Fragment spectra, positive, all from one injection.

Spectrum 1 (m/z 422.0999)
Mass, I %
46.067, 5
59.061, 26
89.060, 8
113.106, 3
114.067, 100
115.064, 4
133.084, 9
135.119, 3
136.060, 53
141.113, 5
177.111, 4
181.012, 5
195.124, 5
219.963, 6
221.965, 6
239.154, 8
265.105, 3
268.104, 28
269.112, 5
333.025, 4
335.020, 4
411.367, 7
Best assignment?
Fragments with one fitting formula: 89.060 C4H9O2+, 59.061 C2H7N2+.

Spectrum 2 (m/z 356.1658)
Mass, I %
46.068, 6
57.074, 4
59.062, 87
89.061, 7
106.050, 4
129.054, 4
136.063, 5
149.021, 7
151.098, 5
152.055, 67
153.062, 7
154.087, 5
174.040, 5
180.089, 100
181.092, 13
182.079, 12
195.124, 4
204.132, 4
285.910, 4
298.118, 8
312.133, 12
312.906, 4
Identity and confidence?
Fragments with one fitting formula: 89.061 C4H9O2+, 59.062 C2H7N2+.

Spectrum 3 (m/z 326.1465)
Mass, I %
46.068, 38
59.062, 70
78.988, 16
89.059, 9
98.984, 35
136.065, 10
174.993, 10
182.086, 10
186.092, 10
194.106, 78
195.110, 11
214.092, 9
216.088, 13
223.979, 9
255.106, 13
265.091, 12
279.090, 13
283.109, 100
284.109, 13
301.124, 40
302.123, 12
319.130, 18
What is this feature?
Mass differences fit C5H8O4 to 194.106. Fragments with one fitting formula: 89.059 C4H9O2+, 59.062 C2H7N2+.

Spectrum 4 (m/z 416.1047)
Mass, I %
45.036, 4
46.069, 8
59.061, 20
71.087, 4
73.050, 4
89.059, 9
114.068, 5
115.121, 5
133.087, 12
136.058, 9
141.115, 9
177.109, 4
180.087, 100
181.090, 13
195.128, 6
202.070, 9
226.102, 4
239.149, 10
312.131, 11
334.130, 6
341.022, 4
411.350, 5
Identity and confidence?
Fragments with one fitting formula: 89.059 C4H9O2+, 59.061 C2H7N2+.

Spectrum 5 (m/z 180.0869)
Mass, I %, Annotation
46.066, 20, 
55.055, 24, C4H7+
59.062, 20, C2H7N2+
68.050, 15, C4H6N+
70.068, 15, 
71.063, 17, 
77.040, 25, 
79.056, 13, 
81.046, 48, C4H5N2+ (C3H5N3O lost)
81.059, 20, 
91.057, 15, 
95.061, 20, C5H7N2+ (C2H3N3O lost)
98.973, 31, 
106.066, 18, 
110.034, 60, C4H4N3O+ (C3H6N2 lost)
114.129, 92, 
134.058, 100, 
135.029, 34, 
137.048, 53, C5H5N4O+ (C2H5N lost)
137.077, 15, 
152.071, 53, 
180.089, 99, precursor
Identity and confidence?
Best ion formula, uncertain: C7H10N5O+. The call may need more than this one scan. Confidence 0.67.
Candidates for C7H9N5O [M+H]+, with the chance of each: CN(C)c1nc2nc[nH]c2c(=O)[nH]1: 0.32 | 6-(dimethylamino)-3,5-dihydropurin-2-one, CN(C)C1=NC(=O)NC2=NC=NC21: 0.11 | not listed: 0.57

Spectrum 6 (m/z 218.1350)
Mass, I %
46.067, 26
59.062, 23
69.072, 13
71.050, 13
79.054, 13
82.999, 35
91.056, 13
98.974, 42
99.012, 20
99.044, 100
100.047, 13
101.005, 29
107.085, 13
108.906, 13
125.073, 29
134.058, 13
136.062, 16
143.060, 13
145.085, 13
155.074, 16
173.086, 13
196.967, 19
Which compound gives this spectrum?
Fragments with one fitting formula: 59.062 C2H7N2+.

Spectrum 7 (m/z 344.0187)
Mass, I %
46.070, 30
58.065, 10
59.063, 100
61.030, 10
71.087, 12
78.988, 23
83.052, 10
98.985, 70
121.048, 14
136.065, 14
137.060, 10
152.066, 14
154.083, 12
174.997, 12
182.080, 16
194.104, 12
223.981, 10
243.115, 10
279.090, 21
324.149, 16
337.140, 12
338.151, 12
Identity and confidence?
Fragments with one fitting formula: 71.087 C5H11+, 61.030 C2H5O2+, 58.065 C3H8N+.

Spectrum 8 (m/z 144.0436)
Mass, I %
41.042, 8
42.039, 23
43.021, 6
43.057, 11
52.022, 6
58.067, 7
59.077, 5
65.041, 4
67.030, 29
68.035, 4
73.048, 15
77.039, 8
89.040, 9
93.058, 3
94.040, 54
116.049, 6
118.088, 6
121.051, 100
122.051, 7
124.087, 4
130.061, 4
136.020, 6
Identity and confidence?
Fragments with one fitting formula: 67.030 C3H3N2+.

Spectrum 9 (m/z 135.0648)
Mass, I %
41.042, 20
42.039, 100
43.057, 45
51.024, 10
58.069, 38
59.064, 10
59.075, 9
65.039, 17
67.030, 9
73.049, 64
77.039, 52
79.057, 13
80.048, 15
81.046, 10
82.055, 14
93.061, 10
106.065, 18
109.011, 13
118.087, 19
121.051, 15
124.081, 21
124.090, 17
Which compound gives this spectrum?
Fragments with one fitting formula: 81.046 C4H5N2+, 67.030 C3H3N2+.

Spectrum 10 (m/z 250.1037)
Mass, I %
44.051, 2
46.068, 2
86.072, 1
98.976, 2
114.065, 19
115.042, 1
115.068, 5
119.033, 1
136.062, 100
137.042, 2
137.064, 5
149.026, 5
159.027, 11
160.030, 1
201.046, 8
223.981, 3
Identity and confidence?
Candidate ion formulas, none certain: C8H16N3O6+ (score 0.09, explains 61%).

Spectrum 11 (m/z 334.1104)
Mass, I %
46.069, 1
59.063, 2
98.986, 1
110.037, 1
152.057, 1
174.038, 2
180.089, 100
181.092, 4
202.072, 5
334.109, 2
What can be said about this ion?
[M+Na]+ of C12H17N5O5, probably N2,N2-Dimethylguanosine, CN(C)c1nc2c(ncn2C2OC(CO)C(O)C2O)c(=O)[nH]1. Class: Purine nucleosides. Another ion of the same compound would help confirm this. Confidence 0.75.

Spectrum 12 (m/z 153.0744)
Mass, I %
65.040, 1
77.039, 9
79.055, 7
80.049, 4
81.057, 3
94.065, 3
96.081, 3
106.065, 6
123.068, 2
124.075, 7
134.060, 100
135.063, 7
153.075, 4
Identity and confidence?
Likely formula C8H9NO2 ([M+H]+, ion C8H10NO2+). The selected precursor is its M+1 isotope peak. Confidence 0.91.

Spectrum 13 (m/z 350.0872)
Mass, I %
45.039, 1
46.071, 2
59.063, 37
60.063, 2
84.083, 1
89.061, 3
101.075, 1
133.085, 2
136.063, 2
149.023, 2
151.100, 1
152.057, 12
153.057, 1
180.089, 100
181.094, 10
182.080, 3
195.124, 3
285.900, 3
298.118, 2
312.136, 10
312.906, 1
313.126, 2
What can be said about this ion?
[M+K]+ of C12H17N5O5; best candidate, uncertain: N2,N2-Dimethylguanosine, CN(C)c1nc2c(ncn2C2OC(CO)C(O)C2O)c(=O)[nH]1. Another ion of the same compound would help confirm this. Confidence 0.69.

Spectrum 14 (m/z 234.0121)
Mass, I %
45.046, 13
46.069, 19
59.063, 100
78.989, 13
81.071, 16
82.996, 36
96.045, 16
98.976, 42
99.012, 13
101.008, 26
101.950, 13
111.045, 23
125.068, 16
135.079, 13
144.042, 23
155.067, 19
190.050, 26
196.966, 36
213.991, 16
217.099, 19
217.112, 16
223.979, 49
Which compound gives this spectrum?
Unknown.

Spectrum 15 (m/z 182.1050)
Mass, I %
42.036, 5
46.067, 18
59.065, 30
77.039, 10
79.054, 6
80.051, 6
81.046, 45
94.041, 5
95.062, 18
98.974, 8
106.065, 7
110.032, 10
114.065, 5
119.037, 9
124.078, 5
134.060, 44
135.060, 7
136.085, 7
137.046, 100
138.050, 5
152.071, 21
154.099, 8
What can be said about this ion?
Fragments with one fitting formula: 95.062 C5H7N2+, 81.046 C4H5N2+.
